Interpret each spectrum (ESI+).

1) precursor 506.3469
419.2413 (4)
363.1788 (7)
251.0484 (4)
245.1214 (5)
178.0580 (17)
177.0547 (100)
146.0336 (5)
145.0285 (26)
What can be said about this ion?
Best ion formula, uncertain: C29H48NO6+. Another ion of the same compound would help confirm this. It comes off at 5.8 min.
Peak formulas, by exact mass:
145.0285 C9H5O2+
177.0547 C10H9O3+
363.1788 C20H27O6+
419.2413 C24H35O6+

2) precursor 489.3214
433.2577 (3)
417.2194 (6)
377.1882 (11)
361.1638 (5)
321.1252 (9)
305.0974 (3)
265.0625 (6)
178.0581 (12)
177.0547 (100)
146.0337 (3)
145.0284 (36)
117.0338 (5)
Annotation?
Best ion formula, uncertain: C29H45O6+. Likely class: Cinnamic acids and derivatives. It comes off at 5.8 min.
Peak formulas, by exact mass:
117.0338 C8H5O+
145.0284 C9H5O2+
177.0547 C10H9O3+
361.1638 C20H25O6+

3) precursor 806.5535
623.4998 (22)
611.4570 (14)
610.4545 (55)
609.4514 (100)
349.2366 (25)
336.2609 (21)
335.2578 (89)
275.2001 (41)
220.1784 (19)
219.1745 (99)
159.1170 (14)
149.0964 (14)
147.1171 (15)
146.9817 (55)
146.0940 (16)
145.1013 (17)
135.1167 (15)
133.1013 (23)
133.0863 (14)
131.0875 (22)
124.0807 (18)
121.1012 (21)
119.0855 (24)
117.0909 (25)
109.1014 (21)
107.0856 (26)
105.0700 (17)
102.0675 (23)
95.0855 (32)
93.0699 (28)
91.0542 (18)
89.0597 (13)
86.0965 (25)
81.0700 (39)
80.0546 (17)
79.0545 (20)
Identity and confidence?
Fragments with one fitting formula: 159.1170 C12H15+, 147.1171 C11H15+, 145.1013 C11H13+, 135.1167 C10H15+, 133.1013 C10H13+, 133.0863 C6H13O3+, 121.1012 C9H13+, 119.0855 C9H11+, 109.1014 C8H13+, 107.0856 C8H11+, 105.0700 C8H9+, 95.0855 C7H11+, 93.0699 C7H9+, 91.0542 C7H7+, 89.0597 C4H9O2+, 86.0965 C5H12N+, 81.0700 C6H9+, 79.0545 C6H7+. It comes off at 5.8 min.

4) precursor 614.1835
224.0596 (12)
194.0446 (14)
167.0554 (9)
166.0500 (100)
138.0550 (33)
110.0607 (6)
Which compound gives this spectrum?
Fragments with one fitting formula: 110.0607 C6H8NO+. Candidate ion formulas, none certain: C34H32NO8S+, score 0.12. It comes off at 2.7 min.

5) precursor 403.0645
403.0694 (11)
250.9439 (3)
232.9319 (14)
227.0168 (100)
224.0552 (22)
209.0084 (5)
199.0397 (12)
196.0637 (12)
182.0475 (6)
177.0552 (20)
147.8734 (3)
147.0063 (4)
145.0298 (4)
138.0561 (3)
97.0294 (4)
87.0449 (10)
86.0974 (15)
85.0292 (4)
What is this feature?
Fragments with one fitting formula: 87.0449 C4H7O2+, 86.0974 C5H12N+. It comes off at 1.9 min.

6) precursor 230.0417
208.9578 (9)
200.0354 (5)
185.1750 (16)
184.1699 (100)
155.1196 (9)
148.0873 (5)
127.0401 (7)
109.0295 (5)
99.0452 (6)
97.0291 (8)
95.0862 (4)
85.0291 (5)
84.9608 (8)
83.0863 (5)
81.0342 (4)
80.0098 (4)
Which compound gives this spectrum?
Fragments with one fitting formula: 127.0401 C6H7O3+, 109.0295 C6H5O2+, 97.0291 C5H5O2+, 85.0291 C4H5O2+. It comes off at 2.2 min.

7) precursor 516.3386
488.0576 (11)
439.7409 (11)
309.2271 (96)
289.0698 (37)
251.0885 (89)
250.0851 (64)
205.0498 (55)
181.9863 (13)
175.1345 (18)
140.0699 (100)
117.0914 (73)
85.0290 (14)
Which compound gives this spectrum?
Best ion formula, uncertain: C23H50NO11+. Another ion of the same compound would help confirm this. It comes off at 2.5 min.
Peak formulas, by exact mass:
85.0290 C4H5O2+
117.0914 C6H13O2+
140.0699 C7H10NO2+
205.0498 C11H9O4+
309.2271 C15H33O6+

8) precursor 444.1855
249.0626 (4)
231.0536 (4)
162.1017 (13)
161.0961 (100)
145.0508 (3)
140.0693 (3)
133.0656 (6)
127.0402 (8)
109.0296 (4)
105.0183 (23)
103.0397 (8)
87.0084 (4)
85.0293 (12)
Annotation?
C20H30NO10+; most likely C20H26O10 as [M+NH4]+. No structure assigned. A better scan would help confirm this. It comes off at 2.7 min.
Peak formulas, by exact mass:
85.0293 C4H5O2+
87.0084 C3H3O3+
103.0397 C4H7O3+
105.0183 C3H5O4+
133.0656 C9H9O+
161.0961 C11H13O+

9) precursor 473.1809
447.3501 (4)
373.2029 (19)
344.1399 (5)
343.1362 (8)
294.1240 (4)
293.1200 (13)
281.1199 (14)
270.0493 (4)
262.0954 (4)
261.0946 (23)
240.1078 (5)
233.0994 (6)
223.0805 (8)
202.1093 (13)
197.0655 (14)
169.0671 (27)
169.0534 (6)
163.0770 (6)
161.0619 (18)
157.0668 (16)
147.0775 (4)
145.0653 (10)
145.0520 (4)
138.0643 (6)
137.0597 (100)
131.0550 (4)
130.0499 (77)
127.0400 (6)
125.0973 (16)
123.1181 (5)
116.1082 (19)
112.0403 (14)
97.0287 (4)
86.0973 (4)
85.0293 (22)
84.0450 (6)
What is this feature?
Fragments with one fitting formula: 130.0499 C5H8NO3+, 127.0400 C6H7O3+, 112.0403 C5H6NO2+, 85.0293 C4H5O2+, 84.0450 C4H6NO+. It comes off at 2.8 min.

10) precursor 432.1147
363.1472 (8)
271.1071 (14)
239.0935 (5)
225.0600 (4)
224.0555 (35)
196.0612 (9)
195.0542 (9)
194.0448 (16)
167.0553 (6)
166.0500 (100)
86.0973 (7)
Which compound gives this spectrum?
C17H22NO12+; most likely C17H21NO12 as [M+H]+. No structure assigned. It comes off at 2.3 min.
Peak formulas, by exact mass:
86.0973 C5H12N+
166.0500 C8H8NO3+
194.0448 C9H8NO4+
196.0612 C9H10NO4+
224.0555 C10H10NO5+

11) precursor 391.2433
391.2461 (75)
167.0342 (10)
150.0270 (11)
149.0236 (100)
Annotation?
Best ion formula, uncertain: C21H36NaO5+. It comes off at 5.1 min.
Peak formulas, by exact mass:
149.0236 C8H5O3+
167.0342 C8H7O4+
391.2461 C21H36NaO5+ (precursor)

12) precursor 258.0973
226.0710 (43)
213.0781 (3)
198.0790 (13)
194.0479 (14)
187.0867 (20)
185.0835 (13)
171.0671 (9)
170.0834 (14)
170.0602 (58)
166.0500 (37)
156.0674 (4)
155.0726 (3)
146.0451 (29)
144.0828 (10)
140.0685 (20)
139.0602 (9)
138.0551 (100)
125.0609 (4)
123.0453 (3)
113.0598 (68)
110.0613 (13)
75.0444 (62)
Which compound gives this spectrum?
Best ion formula, uncertain: C11H16NO6+. It comes off at 1.7 min.
Peak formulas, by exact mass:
75.0444 C3H7O2+
113.0598 C6H9O2+
138.0551 C7H8NO2+
146.0451 C5H8NO4+
166.0500 C8H8NO3+
226.0710 C10H12NO5+

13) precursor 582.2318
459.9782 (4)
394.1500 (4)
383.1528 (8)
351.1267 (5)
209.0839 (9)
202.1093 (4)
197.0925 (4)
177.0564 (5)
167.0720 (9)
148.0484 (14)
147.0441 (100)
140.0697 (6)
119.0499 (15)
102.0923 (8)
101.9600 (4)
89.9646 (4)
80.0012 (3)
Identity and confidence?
C31H36NO10+; most likely C31H32O10 as [M+NH4]+. No structure assigned. It comes off at 4.1 min.
Peak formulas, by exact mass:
119.0499 C8H7O+
147.0441 C9H7O2+
394.1500 C19H24NO8+

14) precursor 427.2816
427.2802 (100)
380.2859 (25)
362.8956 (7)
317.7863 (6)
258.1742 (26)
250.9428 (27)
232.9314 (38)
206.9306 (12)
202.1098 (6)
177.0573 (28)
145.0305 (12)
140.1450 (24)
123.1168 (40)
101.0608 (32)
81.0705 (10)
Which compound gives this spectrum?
Fragments with one fitting formula: 123.1168 C9H15+, 81.0705 C6H9+. It comes off at 3.9 min.

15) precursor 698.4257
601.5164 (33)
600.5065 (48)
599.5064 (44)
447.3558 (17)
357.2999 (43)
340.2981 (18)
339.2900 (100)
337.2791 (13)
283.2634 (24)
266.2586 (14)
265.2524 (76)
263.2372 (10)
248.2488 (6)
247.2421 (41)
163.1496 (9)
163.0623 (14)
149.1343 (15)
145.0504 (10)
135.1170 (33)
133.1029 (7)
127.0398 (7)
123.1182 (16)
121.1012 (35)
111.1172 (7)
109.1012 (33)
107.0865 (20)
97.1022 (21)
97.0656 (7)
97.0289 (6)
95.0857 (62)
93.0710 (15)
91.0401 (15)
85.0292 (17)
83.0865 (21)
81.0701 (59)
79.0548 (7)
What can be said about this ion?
Fragments with one fitting formula: 135.1170 C10H15+, 127.0398 C6H7O3+, 121.1012 C9H13+, 111.1172 C8H15+, 109.1012 C8H13+, 107.0865 C8H11+, 97.1022 C7H13+, 97.0656 C6H9O+, 97.0289 C5H5O2+, 95.0857 C7H11+, 85.0292 C4H5O2+, 83.0865 C6H11+, 81.0701 C6H9+, 79.0548 C6H7+. Candidate ion formulas, none certain: C33H65NO12P+, score 0.18. It comes off at 5.1 min.

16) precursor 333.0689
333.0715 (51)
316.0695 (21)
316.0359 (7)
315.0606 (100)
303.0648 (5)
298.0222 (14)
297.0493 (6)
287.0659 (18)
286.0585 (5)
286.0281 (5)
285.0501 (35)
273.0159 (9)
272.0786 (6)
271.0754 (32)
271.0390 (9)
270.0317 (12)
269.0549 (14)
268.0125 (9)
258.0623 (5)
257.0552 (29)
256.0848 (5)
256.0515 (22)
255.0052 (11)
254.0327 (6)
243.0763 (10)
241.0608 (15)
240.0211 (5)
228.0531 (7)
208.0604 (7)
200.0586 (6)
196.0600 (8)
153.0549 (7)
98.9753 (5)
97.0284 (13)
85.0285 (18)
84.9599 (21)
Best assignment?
Candidate ion formulas, none certain: C16H14FN2O3S+, score 0.73. Top candidate: [M+H]+ of C16H13FN2O3S. Under C16H14FN2O3S+: main product ions: 315.0606 C16H12FN2O2S+, 297.0493 C16H10FN2OS+, 287.0659 C15H12FN2OS+, 285.0501 C15H10FN2OS+, 271.0754 C16H12FO3+, 269.0549 C15H10FN2S+, 257.0552 C14H10FN2S+, 243.0763 C13H11N2O3+, 241.0608 C13H9N2O3+, 208.0604 C11H11FNS+, 196.0600 C10H11FNS+, 153.0549 C8H9O3+, 97.0284 C5H5O2+, 85.0285 C4H5O2+. It comes off at 2.1 min.

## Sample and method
Sample origin: Zea mays
Instrument: Q-Exactive
Preparation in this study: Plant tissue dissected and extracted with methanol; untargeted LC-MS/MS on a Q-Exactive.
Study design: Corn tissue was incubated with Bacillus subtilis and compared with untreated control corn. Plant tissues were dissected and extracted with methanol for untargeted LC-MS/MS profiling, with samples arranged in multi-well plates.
Material: corn plant tissue
Treatment: untreated control
Extract: methanol
Dataset: Corn-Bacillus Interaction V
Tags: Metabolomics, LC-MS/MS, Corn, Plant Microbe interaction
